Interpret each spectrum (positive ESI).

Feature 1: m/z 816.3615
385.091 = 1000 = C20H17O8+; 89.060 = 368 = C4H9O2+; 429.117 = 297 = C22H21O9+; 193.049 = 271 = C10H9O4+; 133.086 = 243; 386.095 = 235; 81.034 = 143 = C5H5O+; 79.055 = 91 = C6H7+; 341.065 = 78 = C18H13O7+; 473.144 = 77
What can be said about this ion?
C38H58NO18+; most likely C38H54O18 as [M+NH4]+. No structure assigned. Retention 4.1 min.

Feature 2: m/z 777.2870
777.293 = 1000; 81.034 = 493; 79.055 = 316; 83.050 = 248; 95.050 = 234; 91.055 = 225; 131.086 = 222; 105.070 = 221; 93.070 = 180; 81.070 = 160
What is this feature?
Small ions: 131.086 C10H11+, 105.070 C8H9+, 95.050 C6H7O+, 93.070 C7H9+, 91.055 C7H7+, 83.050 C5H7O+, 81.070 C6H9+, 81.034 C5H5O+, 79.055 C6H7+. Commonly read as 91.055 (benzyl or tropylium), though other structures fit. Formula: undetermined. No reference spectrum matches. Retention 4.1 min.

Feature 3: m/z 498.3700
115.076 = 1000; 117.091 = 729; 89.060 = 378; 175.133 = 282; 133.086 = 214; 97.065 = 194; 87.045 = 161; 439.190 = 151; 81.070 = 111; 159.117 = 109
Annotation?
Small ions: 159.117 C12H15+, 115.076 C6H11O2+, 97.065 C6H9O+, 89.060 C4H9O2+, 87.045 C4H7O2+, 81.070 C6H9+. Commonly read as 89.060 (polyethylene glycol unit), though other structures fit. Formula: undetermined. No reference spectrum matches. Retention 4.0 min.

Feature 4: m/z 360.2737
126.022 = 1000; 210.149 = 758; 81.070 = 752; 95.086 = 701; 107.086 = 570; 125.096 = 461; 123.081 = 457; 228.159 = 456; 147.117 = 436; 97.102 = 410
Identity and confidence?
Small ions: 147.117 C11H15+, 107.086 C8H11+, 97.102 C7H13+, 95.086 C7H11+, 81.070 C6H9+. Formula: undetermined. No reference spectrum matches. Retention 4.0 min.

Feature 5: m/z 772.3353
385.091 = 1000 = C20H17O8+; 89.060 = 272 = C4H9O2+; 193.049 = 237 = C10H9O4+; 386.094 = 234; 429.117 = 191; 133.086 = 187; 81.034 = 172 = C5H5O+; 79.055 = 110 = C6H7+; 83.050 = 90 = C5H7O+; 91.055 = 82 = C7H7+
Identity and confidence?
Tentative composition C36H54NO17+. Retention 4.1 min.
Ranked candidates for C36H50O17 [M+NH4]+: O=C(OCCOCCOCCOCCO)c1ccc(C(=O)OCCOCCOC(=O)c2ccc(C(=O)OCCOCCOCCOCCO)cc2)cc1 (in silico): 0.10 | something else: 0.90

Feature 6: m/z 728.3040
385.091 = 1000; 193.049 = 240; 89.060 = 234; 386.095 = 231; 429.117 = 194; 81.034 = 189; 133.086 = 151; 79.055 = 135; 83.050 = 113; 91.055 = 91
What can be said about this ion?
Small ions: 91.055 C7H7+, 89.060 C4H9O2+, 83.050 C5H7O+, 81.034 C5H5O+, 79.055 C6H7+. Commonly read as 89.060 (polyethylene glycol unit), though other structures fit. Tentative formulas, best first: C41H46NO11+, score 0.25. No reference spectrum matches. Retention 4.0 min.

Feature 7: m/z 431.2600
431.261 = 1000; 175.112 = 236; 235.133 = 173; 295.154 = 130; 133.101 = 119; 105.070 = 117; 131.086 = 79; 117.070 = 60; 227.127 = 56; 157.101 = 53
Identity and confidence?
Small ions: 157.101 C12H13+, 131.086 C10H11+, 117.070 C9H9+, 105.070 C8H9+. Formula: undetermined. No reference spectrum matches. Retention 4.0 min.

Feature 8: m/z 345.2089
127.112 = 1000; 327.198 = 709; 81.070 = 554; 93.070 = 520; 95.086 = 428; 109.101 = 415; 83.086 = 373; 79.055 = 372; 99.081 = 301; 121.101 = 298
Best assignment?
Losses from the precursor: H2O to 327.198. Tentative formulas, best first: C18H33O4S+, score 0.85. Top candidate: [M+H]+ of C18H32O4S. Under C18H33O4S+: fragments: 327.198 C18H31O3S+, 127.112 C8H15O+, 109.101 C8H13+, 99.081 C6H11O+, 95.086 C7H11+, 93.070 C7H9+, 83.086 C6H11+, 81.070 C6H9+, 79.055 C6H7+. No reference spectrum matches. Retention 4.0 min.

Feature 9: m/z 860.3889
385.091 = 1000 = C20H17O8+; 89.060 = 386 = C4H9O2+; 429.117 = 338 = C22H21O9+; 133.086 = 265; 193.049 = 265 = C10H9O4+; 386.095 = 221; 81.034 = 131 = C5H5O+; 473.144 = 93 = C24H25O10+; 430.121 = 89; 341.065 = 81 = C18H13O7+
Identity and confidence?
C40H62NO19+; most likely C40H58O19 as [M+NH4]+. No structure assigned. Retention 4.1 min.

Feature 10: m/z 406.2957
406.295 = 1000 = C24H40NO4+ (precursor); 388.284 = 349 = C24H38NO3+ loss of H2O; 389.287 = 115; 292.225 = 90; 274.216 = 89 = C18H28NO+; 137.043 = 79; 114.064 = 38; 121.063 = 34; 234.185 = 31 = C15H24NO+; 279.231 = 29 = C18H31O2+
Which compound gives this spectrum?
Tentative composition C24H40NO4+. Retention 4.1 min.

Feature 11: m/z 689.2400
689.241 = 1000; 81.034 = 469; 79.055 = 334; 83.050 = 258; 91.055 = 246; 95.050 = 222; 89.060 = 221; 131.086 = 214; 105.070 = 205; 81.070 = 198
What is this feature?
Tentative formulas, best first: C27H46O18P+, score 0.71; C32H42NaO15+, score 0.20. Top candidate: [M+H]+ of C27H45O18P. Under C27H46O18P+: main product ions: 131.086 C10H11+, 105.070 C8H9+, 95.050 C6H7O+, 91.055 C7H7+, 89.060 C4H9O2+, 83.050 C5H7O+, 81.070 C6H9+, 81.034 C5H5O+, 79.055 C6H7+. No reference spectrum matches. Retention 4.0 min.

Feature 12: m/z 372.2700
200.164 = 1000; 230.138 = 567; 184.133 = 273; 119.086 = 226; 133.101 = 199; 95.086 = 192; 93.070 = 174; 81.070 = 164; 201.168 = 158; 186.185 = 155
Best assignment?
Small ions: 119.086 C9H11+, 95.086 C7H11+, 93.070 C7H9+, 81.070 C6H9+. Formula: undetermined. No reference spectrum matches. Retention 4.0 min.

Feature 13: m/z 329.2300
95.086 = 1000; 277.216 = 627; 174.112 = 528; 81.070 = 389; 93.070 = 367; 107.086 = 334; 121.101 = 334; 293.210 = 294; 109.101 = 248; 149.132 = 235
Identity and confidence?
Losses from the precursor: 2 H2O to 293.210. Small ions: 149.132 C11H17+, 109.101 C8H13+, 107.086 C8H11+, 95.086 C7H11+, 93.070 C7H9+, 81.070 C6H9+. Formula: undetermined. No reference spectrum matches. Retention 4.0 min.

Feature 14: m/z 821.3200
821.319 = 1000 = C38H54NaO18+ (precursor); 81.034 = 501 = C5H5O+; 79.055 = 346 = C6H7+; 83.050 = 250 = C5H7O+; 95.050 = 235 = C6H7O+; 91.055 = 231 = C7H7+; 105.070 = 222 = C8H9+; 131.085 = 216 = C10H11+; 93.070 = 178 = C7H9+; 81.070 = 167 = C6H9+
What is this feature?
C38H54NaO18+; most likely C38H54O18 as [M+Na]+. No structure assigned. This ion alone may not settle the call. Retention 4.1 min.

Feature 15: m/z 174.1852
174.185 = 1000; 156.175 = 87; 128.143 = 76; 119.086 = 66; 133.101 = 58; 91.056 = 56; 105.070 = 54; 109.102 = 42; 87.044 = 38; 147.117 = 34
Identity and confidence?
Ion formula C10H24NO+; adduct and structure open. Possibly formed in the source. Retention 4.0 min.

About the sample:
Organism: Homo sapiens
MS platform: Q Exactive
Preparation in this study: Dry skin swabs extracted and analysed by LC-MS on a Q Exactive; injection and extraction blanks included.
Time: 12 days since placement
Material: skin swab, left hip (dry swab)
Clinical group: post rupture
Title: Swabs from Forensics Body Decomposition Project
